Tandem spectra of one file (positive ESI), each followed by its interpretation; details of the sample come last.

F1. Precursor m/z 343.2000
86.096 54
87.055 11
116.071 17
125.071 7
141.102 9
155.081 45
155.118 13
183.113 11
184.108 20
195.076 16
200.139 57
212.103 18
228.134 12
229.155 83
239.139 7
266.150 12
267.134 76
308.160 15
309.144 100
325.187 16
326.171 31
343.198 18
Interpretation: Likely formula C15H26N4O5 ([M+H]+, ion C15H27N4O5+). (p = 0.73). Observed at 1.3 min.
Peak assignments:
  343.198: C15H27N4O5+ precursor
  326.171: C15H24N3O5+ (NH3 lost)
  325.187: C15H25N4O4+ (H2O lost)
  308.160: C15H22N3O4+ (H2O + NH3 lost)
  267.134: C13H19N2O4+ (C2H8N2O lost)
  266.150: C13H20N3O3+ (C2H7NO2 lost)
  239.139: C12H19N2O3+
  229.155: C11H21N2O3+
  228.134: C10H18N3O3+
  212.103: C9H14N3O3+
  200.139: C9H18N3O2+
  195.076: C9H11N2O3+
  184.108: C8H14N3O2+
  183.113: C9H15N2O2+
  155.118: C8H15N2O+
  155.081: C7H11N2O2+
  141.102: C7H13N2O+
  125.071: C6H9N2O+
  116.071: C5H10NO2+
  87.055: C3H7N2O+
  86.096: C5H12N+

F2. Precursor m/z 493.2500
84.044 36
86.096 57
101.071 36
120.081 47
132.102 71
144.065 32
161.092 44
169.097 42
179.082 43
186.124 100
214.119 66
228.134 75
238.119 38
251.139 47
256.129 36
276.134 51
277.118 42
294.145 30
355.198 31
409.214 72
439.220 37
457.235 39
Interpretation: Likely formula C20H36N4O10 ([M+H]+, ion C20H37N4O10+). This scan alone may not settle the call. (p = 0.72). Observed at 1.4 min.
Peak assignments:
  439.220: C20H31N4O7+ (3 H2O lost)
  294.145: C16H22O5+•
  256.129: C11H18N3O4+
  251.139: C13H19N2O3+
  238.119: C11H16N3O3+
  228.134: C10H18N3O3+
  214.119: C9H16N3O3+
  186.124: C8H16N3O2+
  179.082: C9H11N2O2+
  169.097: C8H13N2O2+
  161.092: C6H13N2O3+
  144.065: C6H10NO3+
  132.102: C6H14NO2+
  120.081: C8H10N+
  101.071: C4H9N2O+
  86.096: C5H12N+
  84.044: C4H6NO+

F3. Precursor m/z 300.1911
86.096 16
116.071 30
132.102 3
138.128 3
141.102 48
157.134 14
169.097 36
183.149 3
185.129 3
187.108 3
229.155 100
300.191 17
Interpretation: [M+H]+ of C14H25N3O4; a weak lead is Ala-Pro-Ile, CCC(C)C(NC(=O)C1CCCN1C(=O)C(C)N)C(=O)O or something close to it. (p = 0.52). Observed at 1.4 min.
Structure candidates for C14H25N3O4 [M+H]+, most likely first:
  0.29 Ala-Pro-Ile, CCC(C)C(NC(=O)C1CCCN1C(=O)C(C)N)C(=O)O
  0.09 Ala-Ile-Pro, CCC(C)C(NC(=O)C(C)N)C(=O)N1CCCC1C(=O)O
  0.06 Ala-Pro-Leu, CC(C)CC(NC(=O)C1CCCN1C(=O)C(C)N)C(=O)O
  0.04 Ala-Leu-Pro, CC(C)CC(NC(=O)C(C)N)C(=O)N1CCCC1C(=O)O
  0.52 none of these
Peak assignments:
  300.191: C14H26N3O4+ precursor
  229.155: C11H21N2O3+ (C3H5NO lost)
  169.097: C8H13N2O2+
  157.134: C8H17N2O+
  141.102: C7H13N2O+
  116.071: C5H10NO2+
  86.096: C5H12N+

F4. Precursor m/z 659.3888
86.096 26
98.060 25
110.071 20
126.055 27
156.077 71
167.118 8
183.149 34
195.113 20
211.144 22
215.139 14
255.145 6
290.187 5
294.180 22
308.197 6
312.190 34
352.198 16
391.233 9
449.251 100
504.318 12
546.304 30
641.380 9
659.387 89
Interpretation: Likely formula C32H50N8O7 ([M+H]+, ion C32H51N8O7+). (p = 0.85). Observed at 1.5 min.
Structure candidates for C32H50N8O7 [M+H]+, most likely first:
  0.08 CC(C)CC(N)C(=O)N1CCCC1C(=O)N1CCCC1C(=O)N1CCCC1C(=O)NC(C(=O)NC(Cc1cnc[nH]1)C(=O)O)C(C)C (in silico)
  0.04 CCC(C)C(N)C(=O)N1CCCC1C(=O)N1CCCC1C(=O)N1CCCC1C(=O)NC(C(=O)NC(Cc1cnc[nH]1)C(=O)O)C(C)C (in silico)
  0.88 none of these
Peak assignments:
  659.387: C32H51N8O7+ precursor
  641.380: C32H49N8O6+ (H2O lost)
  352.198: C16H26N5O4+
  308.197: C16H26N3O3+
  294.180: C15H24N3O3+
  290.187: C16H24N3O2+
  215.139: C10H19N2O3+
  211.144: C11H19N2O2+
  195.113: C10H15N2O2+
  183.149: C10H19N2O+
  167.118: C9H15N2O+
  156.077: C6H10N3O2+
  126.055: C6H8NO2+
  110.071: C5H8N3+
  98.060: C5H8NO+
  86.096: C5H12N+

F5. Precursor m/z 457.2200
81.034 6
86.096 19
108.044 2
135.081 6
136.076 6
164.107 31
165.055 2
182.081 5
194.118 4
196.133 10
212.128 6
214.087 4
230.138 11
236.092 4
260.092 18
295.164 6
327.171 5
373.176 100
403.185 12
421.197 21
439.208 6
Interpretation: Likely formula C21H32N2O9 ([M+H]+, ion C21H33N2O9+). Likely class: Carboxylic acids and derivatives. (p = 0.81). Observed at 1.4 min.
Peak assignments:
  439.208: C21H31N2O8+ (H2O lost)
  421.197: C21H29N2O7+ (2 H2O lost)
  403.185: C21H27N2O6+ (3 H2O lost)
  373.176: C20H25N2O5+ (CH8O4 lost)
  327.171: C19H23N2O3+
  295.164: C15H23N2O4+
  230.138: C11H20NO4+
  214.087: C13H12NO2+
  212.128: C11H18NO3+
  196.133: C11H18NO2+
  182.081: C9H12NO3+
  164.107: C10H14NO+
  136.076: C8H10NO+
  135.081: C9H11O+
  86.096: C5H12N+
  81.034: C5H5O+

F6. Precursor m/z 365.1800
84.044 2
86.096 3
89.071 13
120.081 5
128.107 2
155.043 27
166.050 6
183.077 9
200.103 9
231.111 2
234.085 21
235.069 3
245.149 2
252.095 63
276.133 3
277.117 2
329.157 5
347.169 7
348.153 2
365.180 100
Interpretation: Likely formula C15H26N4O5 ([M+Na]+, ion C15H26N4NaO5+). (p = 0.84). Observed at 1.4 min.
Peak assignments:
  365.180: C15H26N4NaO5+ precursor
  347.169: C15H24N4NaO4+ (H2O lost)
  252.095: C9H15N3NaO4+
  235.069: C9H12N2NaO4+
  234.085: C9H13N3NaO3+
  166.050: C8H8NO3+
  155.043: C4H8N2NaO3+
  120.081: C8H10N+
  89.071: C3H9N2O+
  86.096: C5H12N+

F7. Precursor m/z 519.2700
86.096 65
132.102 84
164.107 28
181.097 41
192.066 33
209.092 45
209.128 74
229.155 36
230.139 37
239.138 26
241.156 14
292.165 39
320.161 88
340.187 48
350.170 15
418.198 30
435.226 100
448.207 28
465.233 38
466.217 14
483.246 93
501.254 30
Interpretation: Likely formula C22H38N4O10 ([M+H]+, ion C22H39N4O10+). (p = 0.75). Observed at 1.3 min.
Peak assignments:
  501.254: C22H37N4O9+ (H2O lost)
  483.246: C22H35N4O8+ (2 H2O lost)
  466.217: C22H32N3O8+ (2 H2O + NH3 lost)
  465.233: C22H33N4O7+ (3 H2O lost)
  448.207: C22H30N3O7+ (H9NO3 lost)
  418.198: C21H28N3O6+
  340.187: C16H26N3O5+
  320.161: C18H24O5+•
  292.165: C15H22N3O3+
  241.156: C12H21N2O3+
  239.138: C12H19N2O3+
  230.139: C11H20NO4+
  229.155: C11H21N2O3+
  209.128: C11H17N2O2+
  209.092: C10H13N2O3+
  192.066: C10H10NO3+
  181.097: C9H13N2O2+
  164.107: C10H14NO+
  132.102: C6H14NO2+
  86.096: C5H12N+

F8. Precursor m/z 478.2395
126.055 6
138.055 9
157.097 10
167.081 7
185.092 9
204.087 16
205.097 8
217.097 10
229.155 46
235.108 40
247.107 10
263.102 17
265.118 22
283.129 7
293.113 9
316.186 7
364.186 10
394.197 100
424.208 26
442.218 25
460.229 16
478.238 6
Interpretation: Best ion formula, uncertain: C20H36N3O10+. (p = 0.64). Observed at 1.4 min.
Structure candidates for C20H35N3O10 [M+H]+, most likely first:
  0.06 CC(C)CC(NC(=O)C1CCCN1C(=O)C(CO)NCC(=O)C(O)C(O)C(O)CO)C(=O)O (in silico)
  0.04 CCC(C)C(NC(=O)C1CCCN1C(=O)C(CO)NCC(=O)C(O)C(O)C(O)CO)C(=O)O (in silico)
  0.90 none of these
Peak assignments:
  478.238: C20H36N3O10+ precursor
  460.229: C20H34N3O9+ (H2O lost)
  442.218: C20H32N3O8+ (2 H2O lost)
  424.208: C20H30N3O7+ (3 H2O lost)
  394.197: C19H28N3O6+ (CH8O4 lost)
  364.186: C18H26N3O5+
  316.186: C14H26N3O5+
  283.129: C13H19N2O5+
  247.107: C13H15N2O3+
  235.108: C12H15N2O3+
  229.155: C11H21N2O3+
  217.097: C12H13N2O2+
  205.097: C11H13N2O2+
  204.087: C8H14NO5+
  185.092: C8H13N2O3+
  167.081: C8H11N2O2+
  157.097: C7H13N2O2+
  138.055: C7H8NO2+
  126.055: C6H8NO2+

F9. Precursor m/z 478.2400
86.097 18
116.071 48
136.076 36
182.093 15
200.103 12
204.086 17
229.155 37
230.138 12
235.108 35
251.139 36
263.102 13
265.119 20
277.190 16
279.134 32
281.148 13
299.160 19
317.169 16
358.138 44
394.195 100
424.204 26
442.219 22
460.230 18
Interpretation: Neutral losses: H2O to 460.230, 2 H2O to 442.219. Fragments with one fitting formula: 116.071 C5H10NO2+, 86.097 C5H12N+. Commonly read as 86.097 (leucine or isoleucine immonium), though other structures fit. Observed at 1.5 min.

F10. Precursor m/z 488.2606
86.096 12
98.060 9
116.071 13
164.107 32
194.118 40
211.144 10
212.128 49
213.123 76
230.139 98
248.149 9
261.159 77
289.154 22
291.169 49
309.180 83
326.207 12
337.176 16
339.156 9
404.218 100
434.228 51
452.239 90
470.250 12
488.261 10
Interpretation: Likely formula C22H37N3O9 ([M+H]+, ion C22H38N3O9+). (p = 0.85). Observed at 1.4 min.
Structure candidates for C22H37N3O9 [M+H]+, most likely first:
  0.09 CC(C)CC(NCC(=O)C(O)C(O)C(O)CO)C(=O)N1CCCC1C(=O)N1CCCC1C(=O)O (in silico)
  0.05 CCC(C)C(NCC(=O)C(O)C(O)C(O)CO)C(=O)N1CCCC1C(=O)N1CCCC1C(=O)O (in silico)
  0.86 none of these
Peak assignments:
  488.261: C22H38N3O9+ precursor
  470.250: C22H36N3O8+ (H2O lost)
  452.239: C22H34N3O7+ (2 H2O lost)
  434.228: C22H32N3O6+ (3 H2O lost)
  404.218: C21H30N3O5+ (CH8O4 lost)
  339.156: C16H23N2O6+
  337.176: C17H25N2O5+
  326.207: C16H28N3O4+
  309.180: C16H25N2O4+
  291.169: C16H23N2O3+
  261.159: C15H21N2O2+
  248.149: C11H22NO5+
  230.139: C11H20NO4+
  213.123: C10H17N2O3+
  212.128: C11H18NO3+
  211.144: C11H19N2O2+
  194.118: C11H16NO2+
  164.107: C10H14NO+
  116.071: C5H10NO2+
  98.060: C5H8NO+
  86.096: C5H12N+

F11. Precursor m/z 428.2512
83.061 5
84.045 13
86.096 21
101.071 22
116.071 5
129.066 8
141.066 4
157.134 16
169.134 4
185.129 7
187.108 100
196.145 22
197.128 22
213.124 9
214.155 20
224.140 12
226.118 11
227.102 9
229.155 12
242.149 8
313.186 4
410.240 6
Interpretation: Likely formula C19H33N5O6 ([M+H]+, ion C19H34N5O6+). (p = 0.71). Observed at 1.4 min.
Peak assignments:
  410.240: C19H32N5O5+ (H2O lost)
  313.186: C14H25N4O4+
  242.149: C11H20N3O3+
  229.155: C11H21N2O3+
  227.102: C10H15N2O4+
  226.118: C10H16N3O3+
  224.140: C11H18N3O2+
  214.155: C10H20N3O2+
  213.124: C10H17N2O3+
  197.128: C10H17N2O2+
  196.145: C10H18N3O+
  187.108: C8H15N2O3+
  185.129: C9H17N2O2+
  169.134: C9H17N2O+
  157.134: C8H17N2O+
  129.066: C5H9N2O2+
  116.071: C5H10NO2+
  101.071: C4H9N2O+
  86.096: C5H12N+
  84.045: C4H6NO+
  83.061: C4H7N2+

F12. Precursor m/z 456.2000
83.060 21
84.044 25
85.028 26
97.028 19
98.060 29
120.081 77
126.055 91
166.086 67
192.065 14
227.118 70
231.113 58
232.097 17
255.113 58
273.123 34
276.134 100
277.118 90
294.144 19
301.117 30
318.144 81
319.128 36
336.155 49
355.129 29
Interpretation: Likely formula C20H29N3O9 ([M+H]+, ion C20H30N3O9+). This scan alone may not settle the call. (p = 0.71). Observed at 1.5 min.
Peak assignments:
  355.129: C19H19N2O5+
  336.155: C16H22N3O5+
  319.128: C16H19N2O5+
  318.144: C16H20N3O4+
  301.117: C13H19NO7+•
  294.144: C14H20N3O4+
  277.118: C14H17N2O4+
  276.134: C14H18N3O3+
  273.123: C15H17N2O3+
  232.097: C13H14NO3+
  231.113: C13H15N2O2+
  227.118: C14H15N2O+
  192.065: C10H10NO3+
  166.086: C9H12NO2+
  126.055: C6H8NO2+
  120.081: C8H10N+
  98.060: C5H8NO+
  97.028: C5H5O2+
  85.028: C4H5O2+
  84.044: C4H6NO+
  83.060: C4H7N2+

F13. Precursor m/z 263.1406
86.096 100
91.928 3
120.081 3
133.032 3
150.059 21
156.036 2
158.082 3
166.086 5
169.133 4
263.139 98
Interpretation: Fragments with one fitting formula: 86.096 C5H12N+. Commonly read as 86.096 (leucine or isoleucine immonium), though other structures fit. Candidate ion formulas, none certain: C11H23N2O3S+ 0.35. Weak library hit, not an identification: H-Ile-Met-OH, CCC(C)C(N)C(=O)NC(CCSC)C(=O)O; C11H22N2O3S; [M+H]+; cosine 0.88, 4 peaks. Observed at 1.4 min.

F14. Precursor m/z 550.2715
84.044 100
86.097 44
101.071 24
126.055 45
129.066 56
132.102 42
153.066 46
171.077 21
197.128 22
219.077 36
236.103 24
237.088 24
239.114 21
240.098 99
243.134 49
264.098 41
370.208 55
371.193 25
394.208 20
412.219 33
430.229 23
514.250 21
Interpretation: Likely formula C22H39N5O11 ([M+H]+, ion C22H40N5O11+). (p = 0.78). Observed at 1.4 min.
Peak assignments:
  514.250: C22H36N5O9+ (2 H2O lost)
  394.208: C17H32NO9+
  370.208: C16H28N5O5+
  264.098: C12H14N3O4+
  243.134: C11H19N2O4+
  240.098: C10H14N3O4+
  237.088: C11H13N2O4+
  236.103: C11H14N3O3+
  219.077: C11H11N2O3+
  197.128: C10H17N2O2+
  171.077: C7H11N2O3+
  153.066: C7H9N2O2+
  132.102: C6H14NO2+
  129.066: C5H9N2O2+
  126.055: C6H8NO2+
  101.071: C4H9N2O+
  86.097: C5H12N+
  84.044: C4H6NO+

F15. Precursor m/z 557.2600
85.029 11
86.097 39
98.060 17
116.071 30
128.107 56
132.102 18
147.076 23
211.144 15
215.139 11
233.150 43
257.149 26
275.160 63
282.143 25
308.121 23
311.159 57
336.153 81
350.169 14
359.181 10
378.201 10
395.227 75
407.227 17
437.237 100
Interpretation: Fragments with one fitting formula: 116.071 C5H10NO2+, 86.097 C5H12N+, 85.029 C4H5O2+. Commonly read as 86.097 (leucine or isoleucine immonium), though other structures fit. Observed at 1.5 min.

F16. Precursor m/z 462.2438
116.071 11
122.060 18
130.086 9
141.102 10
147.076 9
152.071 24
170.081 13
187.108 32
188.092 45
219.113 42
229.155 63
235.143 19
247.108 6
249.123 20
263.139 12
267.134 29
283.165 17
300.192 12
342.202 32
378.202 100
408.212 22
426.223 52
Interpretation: Likely formula C20H35N3O9 ([M+H]+, ion C20H36N3O9+). This scan alone may not settle the call. (p = 0.80). Observed at 1.4 min.
Peak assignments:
  426.223: C20H32N3O7+ (2 H2O lost)
  408.212: C20H30N3O6+ (3 H2O lost)
  378.202: C19H28N3O5+ (CH8O4 lost)
  342.202: C16H28N3O5+
  300.192: C14H26N3O4+
  283.165: C14H23N2O4+
  267.134: C13H19N2O4+
  249.123: C13H17N2O3+
  247.108: C13H15N2O3+
  235.143: C13H19N2O2+
  229.155: C11H21N2O3+
  219.113: C12H15N2O2+
  188.092: C8H14NO4+
  187.108: C8H15N2O3+
  170.081: C8H12NO3+
  152.071: C8H10NO2+
  147.076: C5H11N2O3+
  141.102: C7H13N2O+
  130.086: C6H12NO2+
  122.060: C7H8NO+
  116.071: C5H10NO2+

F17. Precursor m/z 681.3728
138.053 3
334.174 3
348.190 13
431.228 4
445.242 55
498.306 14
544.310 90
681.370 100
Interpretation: Best ion formula, uncertain: C32H50N8NaO7+. (p = 0.61). Observed at 1.5 min.
Structure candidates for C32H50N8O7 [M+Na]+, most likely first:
  0.08 CCC(C)C(N)C(=O)N1CCCC1C(=O)N1CCCC1C(=O)N1CCCC1C(=O)NC(C(=O)NC(Cc1cnc[nH]1)C(=O)O)C(C)C (in silico)
  0.06 CC(C)CC(N)C(=O)N1CCCC1C(=O)N1CCCC1C(=O)N1CCCC1C(=O)NC(C(=O)NC(Cc1cnc[nH]1)C(=O)O)C(C)C (in silico)
  0.86 none of these

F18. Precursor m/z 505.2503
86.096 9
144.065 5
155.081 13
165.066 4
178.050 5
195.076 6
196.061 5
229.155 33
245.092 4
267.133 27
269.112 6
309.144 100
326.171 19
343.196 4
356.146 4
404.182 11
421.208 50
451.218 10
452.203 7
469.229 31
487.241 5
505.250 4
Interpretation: Best ion formula, uncertain: C21H37N4O10+. (p = 0.77). Observed at 1.3 min.
Peak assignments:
  505.250: C21H37N4O10+ precursor
  487.241: C21H35N4O9+ (H2O lost)
  469.229: C21H33N4O8+ (2 H2O lost)
  452.203: C21H30N3O8+ (2 H2O + NH3 lost)
  451.218: C21H31N4O7+ (3 H2O lost)
  404.182: C20H26N3O6+
  326.171: C15H24N3O5+
  309.144: C15H21N2O5+
  269.112: C12H17N2O5+
  267.133: C13H19N2O4+
  245.092: C13H13N2O3+
  229.155: C11H21N2O3+
  196.061: C9H10NO4+
  195.076: C9H11N2O3+
  178.050: C9H8NO3+
  155.081: C7H11N2O2+
  144.065: C6H10NO3+
  86.096: C5H12N+

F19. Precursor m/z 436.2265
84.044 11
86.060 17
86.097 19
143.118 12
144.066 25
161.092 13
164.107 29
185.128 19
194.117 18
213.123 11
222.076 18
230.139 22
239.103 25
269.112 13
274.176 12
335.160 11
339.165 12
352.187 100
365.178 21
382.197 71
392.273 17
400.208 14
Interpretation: Neutral losses: 3 H2O to 382.197, C6H10O5 to 274.176. Fragments with one fitting formula: 144.066 C6H10NO3+, 86.097 C5H12N+, 86.060 C4H8NO+, 84.044 C4H6NO+. Commonly read as 86.097 (leucine or isoleucine immonium), though other structures fit. Candidate ion formulas, none certain: C22H34N3O4S+ 0.11. Observed at 1.3 min.

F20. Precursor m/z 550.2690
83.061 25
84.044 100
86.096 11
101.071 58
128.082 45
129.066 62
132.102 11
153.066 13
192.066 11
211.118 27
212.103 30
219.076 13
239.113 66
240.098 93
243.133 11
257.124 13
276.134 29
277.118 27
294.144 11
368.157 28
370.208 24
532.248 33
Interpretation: Likely formula C22H39N5O11 ([M+H]+, ion C22H40N5O11+). This scan alone may not settle the call. (p = 0.72). Observed at 1.4 min.
Peak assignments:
  368.157: C14H26NO10+
  294.144: C14H20N3O4+
  277.118: C14H17N2O4+
  276.134: C14H18N3O3+
  243.133: C11H19N2O4+
  240.098: C10H14N3O4+
  219.076: C11H11N2O3+
  212.103: C9H14N3O3+
  192.066: C10H10NO3+
  153.066: C7H9N2O2+
  132.102: C6H14NO2+
  129.066: C5H9N2O2+
  128.082: C5H10N3O+
  101.071: C4H9N2O+
  86.096: C5H12N+
  84.044: C4H6NO+
  83.061: C4H7N2+

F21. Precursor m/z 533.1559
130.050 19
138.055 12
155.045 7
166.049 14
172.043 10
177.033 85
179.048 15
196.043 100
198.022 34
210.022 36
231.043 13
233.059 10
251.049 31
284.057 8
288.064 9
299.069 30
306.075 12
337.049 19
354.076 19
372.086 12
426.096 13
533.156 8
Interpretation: Likely formula C20H28N4O11S ([M+H]+, ion C20H29N4O11S+). (p = 0.81). Observed at 1.3 min.
Peak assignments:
  533.156: C20H29N4O11S+ precursor
  426.096: C17H20N3O8S+
  372.086: C14H18N3O7S+
  299.069: C12H15N2O5S+
  210.022: C9H8NO3S+
  198.022: C8H8NO3S+
  196.043: C9H10NO2S+
  172.043: C7H10NO2S+
  166.049: C8H8NO3+
  155.045: C6H7N2O3+
  138.055: C7H8NO2+
  130.050: C5H8NO3+

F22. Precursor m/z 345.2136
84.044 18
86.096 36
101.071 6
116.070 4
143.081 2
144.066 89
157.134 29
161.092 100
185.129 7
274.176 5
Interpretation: Likely formula C15H28N4O5 ([M+H]+, ion C15H29N4O5+). (p = 0.83). Observed at 1.3 min.
Peak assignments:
  274.176: C12H24N3O4+ (C3H5NO lost)
  185.129: C9H17N2O2+
  161.092: C6H13N2O3+
  157.134: C8H17N2O+
  144.066: C6H10NO3+
  101.071: C4H9N2O+
  86.096: C5H12N+
  84.044: C4H6NO+

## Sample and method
Organism: Zea mays, Bacillus subtilis
Mass spectrometer: Q-Exactive
Preparation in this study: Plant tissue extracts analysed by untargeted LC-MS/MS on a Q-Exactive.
Material: seed
Time: time point T1
Study: Corn Time Laps II
Repository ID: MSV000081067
